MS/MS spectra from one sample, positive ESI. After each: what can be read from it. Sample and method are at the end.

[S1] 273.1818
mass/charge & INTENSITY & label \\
237.1595 & 1.000 & C13H21N2O2+ \\
168.1381 & 0.456 & C10H18NO+ \\
255.1700 & 0.399 & C13H23N2O3+ \\
233.0783 & 0.256 &  \\
238.1630 & 0.193 &  \\
107.0494 & 0.162 & C7H7O+ \\
194.1537 & 0.137 & C12H20NO+ \\
186.1486 & 0.081 & C10H20NO2+ \\
256.1747 & 0.071 &  \\
93.0703 & 0.060 & C7H9+ \\
Ion formula probably C13H25N2O4+. Eluted at 179 s.

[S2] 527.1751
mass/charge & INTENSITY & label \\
181.0493 & 1.000 & C9H9O4+ \\
185.0806 & 0.134 & C9H13O4+ \\
182.0527 & 0.115 &  \\
199.0599 & 0.065 & C9H11O5+ \\
325.0914 & 0.056 & C15H17O8+ \\
153.0545 & 0.054 & C8H9O3+ \\
155.0702 & 0.044 & C8H11O3+ \\
[M+H]+ of C24H30O13; a weak lead is COc1cc(C(=O)OCC2OC(Oc3cc(OC)c(OC)c(OC)c3)C(O)C(O)C2O)cc(OC)c1O or something close to it. Likely class: Tannins. Eluted at 172 s.
Candidates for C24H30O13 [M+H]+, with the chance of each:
0.12 COc1cc(C(=O)OCC2OC(Oc3cc(OC)c(OC)c(OC)c3)C(O)C(O)C2O)cc(OC)c1O
0.04 COc1cc(OC)c(OC2OC(COC(=O)c3cc(OC)c(O)c(OC)c3)C(O)C(O)C2O)c(OC)c1 (in silico)
0.84 not listed

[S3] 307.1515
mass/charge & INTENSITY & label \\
307.1513 & 1.000 & precursor \\
211.0752 & 0.173 &  \\
263.1104 & 0.090 &  \\
291.1052 & 0.089 &  \\
245.0730 & 0.078 &  \\
99.0444 & 0.070 & C5H7O2+ \\
291.1371 & 0.070 &  \\
107.0859 & 0.055 & C8H11+ \\
123.0805 & 0.054 &  \\
109.0651 & 0.054 & C7H9O+ \\
C15H24NaO5+; most likely C15H24O5 as [M+Na]+. No structure assigned. This scan alone may not settle the call. Eluted at 167 s.

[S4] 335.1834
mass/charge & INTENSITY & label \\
335.1824 & 1.000 & precursor \\
317.1777 & 0.075 &  \\
109.0651 & 0.058 & C7H9O+ \\
123.0806 & 0.057 &  \\
107.0857 & 0.057 & C8H11+ \\
99.0443 & 0.055 & C5H7O2+ \\
319.1676 & 0.053 &  \\
135.0803 & 0.050 &  \\
95.0495 & 0.047 & C6H7O+ \\
105.0701 & 0.043 & C8H9+ \\
C17H28NaO5+; most likely C17H28O5 as [M+Na]+. No structure assigned. This scan alone may not settle the call. Eluted at 168 s.

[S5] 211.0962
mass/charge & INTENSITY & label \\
149.0596 & 1.000 & C9H9O2+ (piece *CCOC(=O)c1ccccc1) \\
105.0338 & 0.619 & C7H5O+ benzoyl \\
150.0629 & 0.128 &  \\
106.0370 & 0.057 &  \\
99.0444 & 0.048 & C5H7O2+ \\
[M+H]+ of C11H14O4, probably 2-(2-Hydroxyethoxy)ethyl benzoate, O=C(OCCOCCO)c1ccccc1. Eluted at 173 s.
Candidates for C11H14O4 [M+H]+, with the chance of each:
0.76 2-(2-Hydroxyethoxy)ethyl benzoate, O=C(OCCOCCO)c1ccccc1
0.24 not listed

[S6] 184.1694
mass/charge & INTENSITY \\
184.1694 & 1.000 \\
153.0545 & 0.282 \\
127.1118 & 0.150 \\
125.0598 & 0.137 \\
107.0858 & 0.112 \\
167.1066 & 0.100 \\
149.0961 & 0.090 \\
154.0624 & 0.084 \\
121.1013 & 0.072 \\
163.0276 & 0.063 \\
Ion formula probably C11H22NO+. Eluted at 174 s.

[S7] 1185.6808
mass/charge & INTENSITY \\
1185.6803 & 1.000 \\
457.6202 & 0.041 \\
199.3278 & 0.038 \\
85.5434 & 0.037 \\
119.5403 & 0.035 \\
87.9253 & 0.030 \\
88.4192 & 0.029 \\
Ion formula probably C52H106NaO27+. This ion alone may not settle the call. Eluted at 186 s.

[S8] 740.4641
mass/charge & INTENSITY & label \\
89.0602 & 1.000 & C4H9O2+ (piece *CCOCCO) \\
133.0859 & 0.630 & C6H13O3+ (piece *CCOCCOCCO) \\
87.0445 & 0.182 & C4H7O2+ \\
177.1119 & 0.174 & C8H17O4+ (piece *CCOCCOCCOCCO) \\
131.0703 & 0.051 & C6H11O3+ \\
134.0892 & 0.051 &  \\
90.0634 & 0.050 &  \\
[M+NH4]+ of C32H66O17, probably HO-PEG16-OH, OCCOCCOCCOCCOCCOCCOCCOCCOCCOCCOCCOCCOCCOCCOCCOCCO. Likely class: Organooxygen compounds. Eluted at 160 s.
Candidates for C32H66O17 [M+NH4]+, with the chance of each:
0.84 HO-PEG16-OH, OCCOCCOCCOCCOCCOCCOCCOCCOCCOCCOCCOCCOCCOCCOCCOCCO
0.16 not listed

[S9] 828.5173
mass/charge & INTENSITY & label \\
89.0602 & 1.000 & C4H9O2+ (piece *CCOCCO) \\
133.0860 & 0.608 & C6H13O3+ (piece *CCOCCOCCO) \\
87.0446 & 0.201 & C4H7O2+ \\
177.1120 & 0.156 & C8H17O4+ (piece *CCOCCOCCOCCO) \\
131.0705 & 0.074 & C6H11O3+ \\
134.0895 & 0.048 &  \\
90.0642 & 0.042 &  \\
[M+NH4]+ of C36H74O19, probably OCCOCCOCCOCCOCCOCCOCCOCCOCCOCCOCCOCCOCCOCCOCCOCCOCCOCCO. Likely class: Organooxygen compounds. Eluted at 169 s.
Candidates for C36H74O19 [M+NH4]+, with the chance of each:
0.70 OCCOCCOCCOCCOCCOCCOCCOCCOCCOCCOCCOCCOCCOCCOCCOCCOCCOCCO
0.30 not listed

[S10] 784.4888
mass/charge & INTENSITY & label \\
89.0602 & 1.000 & C4H9O2+ (piece *CCOCCO) \\
133.0859 & 0.672 & C6H13O3+ (piece *CCOCCOCCO) \\
87.0445 & 0.204 & C4H7O2+ \\
177.1119 & 0.177 & C8H17O4+ (piece *CCOCCOCCOCCO) \\
131.0703 & 0.060 & C6H11O3+ \\
175.0963 & 0.047 & C8H15O4+ \\
90.0635 & 0.045 &  \\
[M+NH4]+ of C34H70O18, probably HO-PEG17-OH, OCCOCCOCCOCCOCCOCCOCCOCCOCCOCCOCCOCCOCCOCCOCCOCCOCCO. Likely class: Organooxygen compounds. Eluted at 162 s.
Candidates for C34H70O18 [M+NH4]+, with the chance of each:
0.87 HO-PEG17-OH, OCCOCCOCCOCCOCCOCCOCCOCCOCCOCCOCCOCCOCCOCCOCCOCCOCCO
0.13 not listed

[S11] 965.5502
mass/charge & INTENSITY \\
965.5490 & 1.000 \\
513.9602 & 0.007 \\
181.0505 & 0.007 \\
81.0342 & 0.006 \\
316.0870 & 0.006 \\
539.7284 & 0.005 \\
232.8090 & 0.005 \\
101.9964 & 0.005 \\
The ion is C42H86NaO22+. This ion alone may not settle the call. Eluted at 176 s.

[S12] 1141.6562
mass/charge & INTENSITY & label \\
1141.6519 & 1.000 & precursor \\
719.4783 & 0.034 & C34H71O15+ \\
988.7004 & 0.032 &  \\
512.2444 & 0.028 &  \\
[M+Na]+ of C50H102O26; best candidate, uncertain: OCCOCCOCCOCCOCCOCCOCCOCCOCCOCCOCCOCCOCCOCCOCCOCCOCCOCCOCCOCCOCCOCCOCCOCCOCCO. This ion alone may not settle the call. Eluted at 184 s.

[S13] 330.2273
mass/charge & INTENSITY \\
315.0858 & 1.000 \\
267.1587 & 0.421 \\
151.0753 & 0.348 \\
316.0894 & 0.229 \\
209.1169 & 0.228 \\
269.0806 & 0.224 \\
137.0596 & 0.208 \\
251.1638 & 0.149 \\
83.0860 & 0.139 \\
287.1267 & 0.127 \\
C17H32NO5+; most likely C17H28O5 as [M+NH4]+. No structure assigned. Much of the strong signal is not assigned to this ion. Eluted at 163 s.

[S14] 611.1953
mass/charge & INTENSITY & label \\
303.0859 & 1.000 & C16H15O6+ \\
85.0289 & 0.315 & C4H5O2+ \\
177.0545 & 0.236 & C10H9O3+ \\
304.0892 & 0.203 &  \\
153.0181 & 0.173 & C7H5O4+ \\
195.0285 & 0.119 & C9H7O5+ \\
263.0549 & 0.104 & C13H11O6+ \\
129.0547 & 0.104 & C6H9O3+ \\
171.0285 & 0.099 & C7H7O5+ \\
219.0287 & 0.066 & C11H7O5+ \\
[M+H]+ of C28H34O15; a weak lead is Hesperidin, COc1ccc(C2CC(=O)c3c(O)cc(OC4OC(COC5OC(C)C(O)C(O)C5O)C(O)C(O)C4O)cc3O2)cc1O or something close to it. Likely class: Flavonoids. Eluted at 165 s.
Candidates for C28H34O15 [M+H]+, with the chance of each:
0.51 Hesperidin, COc1ccc(C2CC(=O)c3c(O)cc(OC4OC(COC5OC(C)C(O)C(O)C5O)C(O)C(O)C4O)cc3O2)cc1O
0.15 Neohesperidin, COc1ccc(C2CC(=O)c3c(O)cc(OC4OC(CO)C(O)C(O)C4OC4OC(C)C(O)C(O)C4O)cc3O2)cc1O
0.34 not listed

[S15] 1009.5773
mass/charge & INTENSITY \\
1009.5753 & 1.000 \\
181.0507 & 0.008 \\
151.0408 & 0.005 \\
Ion formula probably C44H90NaO23+. This ion alone may not settle the call. Eluted at 176 s.

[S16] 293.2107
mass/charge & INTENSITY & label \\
197.0118 & 1.000 &  \\
237.0907 & 0.992 &  \\
153.0909 & 0.863 & C9H13O2+ \\
99.0445 & 0.805 & C5H7O2+ \\
149.0960 & 0.653 & C10H13O+ \\
267.0536 & 0.648 &  \\
107.0858 & 0.616 & C8H11+ \\
127.1118 & 0.615 & C8H15O+ \\
95.0859 & 0.589 & C7H11+ \\
135.0804 & 0.584 &  \\
C18H29O3+; most likely C18H28O3 as [M+H]+. No structure assigned. Eluted at 177 s.

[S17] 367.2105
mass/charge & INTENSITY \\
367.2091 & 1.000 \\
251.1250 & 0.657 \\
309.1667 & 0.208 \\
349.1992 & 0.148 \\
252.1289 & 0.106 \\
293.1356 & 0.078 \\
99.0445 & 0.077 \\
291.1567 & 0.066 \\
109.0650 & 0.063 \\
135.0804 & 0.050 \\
Likely magnesium adduct ion: MgC16H36O5Cl+. Eluted at 179 s.

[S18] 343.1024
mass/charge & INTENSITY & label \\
181.0493 & 1.000 & C9H9O4+ \\
182.0526 & 0.118 &  \\
137.0596 & 0.104 & C8H9O2+ \\
325.0912 & 0.069 & C15H17O8+ \\
81.0340 & 0.064 & C5H5O+ \\
140.0466 & 0.061 &  \\
155.0700 & 0.060 & C8H11O3+ \\
163.0751 & 0.058 & C10H11O2+ \\
199.0597 & 0.042 & C9H11O5+ \\
[M+H-H2O]+ of C15H20O10; a weak lead is COc1cc(C(=O)OCC2OC(O)C(O)C(O)C2O)cc(OC)c1O or something close to it. Likely class: Tannins. Eluted at 174 s.
Candidates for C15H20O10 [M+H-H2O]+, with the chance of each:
0.57 COc1cc(C(=O)OCC2OC(O)C(O)C(O)C2O)cc(OC)c1O
0.05 Benzoic acid + 1O, 2MeO, O-Hex, COc1cc(C(=O)OC2OC(CO)C(O)C(O)C2O)cc(OC)c1O
0.38 not listed

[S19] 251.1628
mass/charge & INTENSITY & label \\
229.0744 & 1.000 &  \\
251.1659 & 0.940 & precursor \\
99.0445 & 0.426 & C5H7O2+ \\
107.0858 & 0.423 & C8H11+ \\
109.0651 & 0.387 & C7H9O+ \\
247.0853 & 0.364 &  \\
95.0859 & 0.330 & C7H11+ \\
93.0704 & 0.318 & C7H9+ \\
175.1115 & 0.315 & C12H15O+ \\
105.0703 & 0.302 & C8H9+ \\
C15H23O3+; most likely C15H22O3 as [M+H]+. No structure assigned. This scan alone may not settle the call. Eluted at 181 s.

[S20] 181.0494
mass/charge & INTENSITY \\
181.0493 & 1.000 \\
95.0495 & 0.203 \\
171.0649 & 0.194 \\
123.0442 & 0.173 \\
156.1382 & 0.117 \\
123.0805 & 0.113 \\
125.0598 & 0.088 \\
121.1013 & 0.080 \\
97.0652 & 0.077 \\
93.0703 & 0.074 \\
The ion is C9H9O4+. This scan alone may not settle the call. Eluted at 176 s.

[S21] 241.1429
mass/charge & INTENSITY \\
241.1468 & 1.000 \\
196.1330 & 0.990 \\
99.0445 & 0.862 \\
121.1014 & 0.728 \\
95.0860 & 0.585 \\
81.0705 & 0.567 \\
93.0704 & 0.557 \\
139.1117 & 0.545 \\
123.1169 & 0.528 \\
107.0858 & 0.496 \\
Precursor loses C6H10O4 to 95.0860. Fragments with one fitting formula: 123.1169 C9H15+, 107.0858 C8H11+, 99.0445 C5H7O2+, 95.0860 C7H11+, 93.0704 C7H9+, 81.0705 C6H9+. Eluted at 182 s.

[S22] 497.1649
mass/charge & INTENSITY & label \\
151.0389 & 1.000 & C8H7O3+ \\
185.0808 & 0.154 & C9H13O4+ \\
169.0495 & 0.151 & C8H9O4+ \\
152.0423 & 0.103 &  \\
295.0803 & 0.061 & C14H15O7+ \\
89.0602 & 0.048 & C4H9O2+ \\
125.0598 & 0.048 & C7H9O2+ \\
153.0544 & 0.047 & C8H9O3+ \\
[M+H]+ of C23H28O12; a weak lead is COc1cc(C(=O)OCC2OC(Oc3cc(OC)c(OC)c(OC)c3)C(O)C(O)C2O)ccc1O or something close to it. Likely class: Tannins. Eluted at 180 s.
Candidates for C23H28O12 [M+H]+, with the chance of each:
0.53 COc1cc(C(=O)OCC2OC(Oc3cc(OC)c(OC)c(OC)c3)C(O)C(O)C2O)ccc1O
0.47 not listed

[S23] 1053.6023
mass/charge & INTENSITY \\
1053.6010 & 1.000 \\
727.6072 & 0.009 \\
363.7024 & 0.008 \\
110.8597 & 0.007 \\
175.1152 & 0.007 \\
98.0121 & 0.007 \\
Ion formula probably C46H94NaO24+. This ion alone may not settle the call. Eluted at 179 s.

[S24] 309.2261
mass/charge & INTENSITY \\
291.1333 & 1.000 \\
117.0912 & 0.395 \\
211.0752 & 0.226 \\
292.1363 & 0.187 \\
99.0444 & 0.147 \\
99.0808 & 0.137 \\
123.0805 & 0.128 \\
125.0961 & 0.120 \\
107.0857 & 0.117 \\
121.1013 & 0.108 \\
The ion is C15H33O6+. This scan alone may not settle the call. Eluted at 173 s.

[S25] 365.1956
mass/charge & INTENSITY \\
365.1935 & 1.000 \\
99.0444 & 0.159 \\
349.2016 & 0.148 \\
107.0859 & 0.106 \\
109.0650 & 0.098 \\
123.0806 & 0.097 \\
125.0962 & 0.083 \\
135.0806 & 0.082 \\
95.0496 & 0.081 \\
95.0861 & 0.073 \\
Fragments with one fitting formula: 109.0650 C7H9O+, 107.0859 C8H11+, 99.0444 C5H7O2+, 95.0861 C7H11+, 95.0496 C6H7O+. Eluted at 187 s.

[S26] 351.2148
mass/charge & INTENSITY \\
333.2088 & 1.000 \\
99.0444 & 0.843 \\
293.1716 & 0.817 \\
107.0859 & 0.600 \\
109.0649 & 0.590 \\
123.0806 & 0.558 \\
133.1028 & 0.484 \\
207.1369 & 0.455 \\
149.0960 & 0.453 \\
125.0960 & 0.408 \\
Fragments with one fitting formula: 109.0649 C7H9O+, 107.0859 C8H11+, 99.0444 C5H7O2+. Eluted at 177 s.

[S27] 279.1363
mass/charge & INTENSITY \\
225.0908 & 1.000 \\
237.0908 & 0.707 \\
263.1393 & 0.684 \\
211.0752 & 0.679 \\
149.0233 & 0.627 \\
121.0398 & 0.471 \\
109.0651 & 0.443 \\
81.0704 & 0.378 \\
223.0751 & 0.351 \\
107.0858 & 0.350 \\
Precursor loses C3H6 to 237.0908, C4H8 to 223.0751, C5H8 to 211.0752. Fragments with one fitting formula: 109.0651 C7H9O+, 107.0858 C8H11+, 81.0704 C6H9+. Eluted at 181 s.

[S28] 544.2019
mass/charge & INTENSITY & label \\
181.0494 & 1.000 & C9H9O4+ \\
185.0807 & 0.192 & C9H13O4+ \\
182.0528 & 0.121 &  \\
199.0600 & 0.082 & C9H11O5+ \\
325.0914 & 0.064 & C15H17O8+ \\
153.0546 & 0.049 & C8H9O3+ \\
155.0702 & 0.045 & C8H11O3+ \\
[M+NH4]+ of C24H30O13; a weak lead is COc1cc(C(=O)OCC2OC(Oc3cc(OC)c(OC)c(OC)c3)C(O)C(O)C2O)cc(OC)c1O or something close to it. Likely class: Tannins. Eluted at 175 s.
Candidates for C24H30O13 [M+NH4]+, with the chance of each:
0.38 COc1cc(C(=O)OCC2OC(Oc3cc(OC)c(OC)c(OC)c3)C(O)C(O)C2O)cc(OC)c1O
0.62 not listed

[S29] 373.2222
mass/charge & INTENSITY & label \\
135.1168 & 1.000 & C10H15+ \\
109.1015 & 0.740 & C8H13+ \\
211.1691 & 0.722 & C13H23O2+ \\
193.1586 & 0.690 & C13H21O+ \\
175.1480 & 0.559 & C13H19+ \\
119.0857 & 0.383 & C9H11+ \\
133.1012 & 0.200 & C10H13+ \\
95.0859 & 0.184 & C7H11+ \\
137.0960 & 0.145 & C9H13O+ \\
194.1619 & 0.128 &  \\
C19H33O7+; most likely C19H32O7 as [M+H]+. No structure assigned. Likely class: Fatty Acyls. Eluted at 166 s.
Candidates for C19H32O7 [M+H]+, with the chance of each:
0.12 CC1=CC(=O)CC(C)(C)C1CCC(C)OC1OC(CO)C(O)C(O)C1O
0.88 not listed

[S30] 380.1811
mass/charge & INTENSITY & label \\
248.1390 & 1.000 & C13H18N3O2+ (piece *n1ccc2ncc(CC(=O)CCCCC)n2c1=O) \\
249.1423 & 0.194 &  \\
150.0660 & 0.062 & C7H8N3O+ \\
[M+H]+ of C18H25N3O6, probably CCCCCC(=O)Cc1cnc2ccn(C3OC(CO)C(O)C3O)c(=O)n12. Likely class: Pyrimidine nucleosides. Eluted at 166 s.
Candidates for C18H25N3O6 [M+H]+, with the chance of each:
0.74 CCCCCC(=O)Cc1cnc2ccn(C3OC(CO)C(O)C3O)c(=O)n12
0.26 not listed

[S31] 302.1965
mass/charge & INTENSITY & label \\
267.1630 & 1.000 &  \\
209.1171 & 0.773 & C12H17O3+ \\
184.1695 & 0.567 & C11H22NO+ \\
249.1520 & 0.553 &  \\
163.1116 & 0.288 & C11H15O+ \\
249.1882 & 0.260 &  \\
181.1221 & 0.256 & C11H17O2+ \\
267.1987 & 0.224 &  \\
268.1618 & 0.223 &  \\
125.0962 & 0.201 &  \\
The ion is C15H28NO5+. Eluted at 169 s.

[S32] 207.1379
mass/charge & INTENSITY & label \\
177.0544 & 1.000 &  \\
99.0444 & 0.990 & C5H7O2+ \\
133.1011 & 0.961 & C10H13+ \\
207.1377 & 0.885 & precursor \\
149.0959 & 0.726 & C10H13O+ \\
153.0908 & 0.582 & C9H13O2+ \\
191.0700 & 0.527 &  \\
149.0596 & 0.503 & C9H9O2+ \\
137.0960 & 0.497 & C9H13O+ \\
93.0703 & 0.439 & C7H9+ \\
The ion is C13H19O2+. Eluted at 162 s.

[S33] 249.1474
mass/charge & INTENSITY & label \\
249.1498 & 1.000 & precursor \\
169.1221 & 0.326 & C10H17O2+ \\
133.1011 & 0.306 & C10H13+ \\
93.0703 & 0.305 & C7H9+ \\
173.0960 & 0.240 & C12H13O+ \\
125.0962 & 0.236 &  \\
123.0805 & 0.234 &  \\
99.0444 & 0.221 & C5H7O2+ \\
145.1011 & 0.210 & C11H13+ \\
111.0806 & 0.198 & C7H11O+ \\
C15H21O3+; most likely C15H20O3 as [M+H]+. No structure assigned. Eluted at 162 s.

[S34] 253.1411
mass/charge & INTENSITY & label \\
253.1406 & 1.000 & precursor \\
111.0807 & 0.159 & C7H11O+ \\
109.0651 & 0.150 & C7H9O+ \\
99.0444 & 0.122 & C5H7O2+ \\
207.0990 & 0.120 & C10H16NaO3+ \\
235.1367 & 0.111 &  \\
209.1201 & 0.107 &  \\
217.1219 & 0.091 &  \\
107.0859 & 0.088 & C8H11+ \\
123.0805 & 0.086 &  \\
Ion formula probably C12H22NaO4+. This spectrum alone may not be enough to confirm it. Eluted at 159 s.

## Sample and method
Listed for the study as a whole: Homo sapiens, environmental samples
Mass spectrometer: Orbitrap (Q-Exactive)
Preparation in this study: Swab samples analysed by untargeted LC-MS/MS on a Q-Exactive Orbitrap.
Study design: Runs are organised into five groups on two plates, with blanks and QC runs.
Material: swab
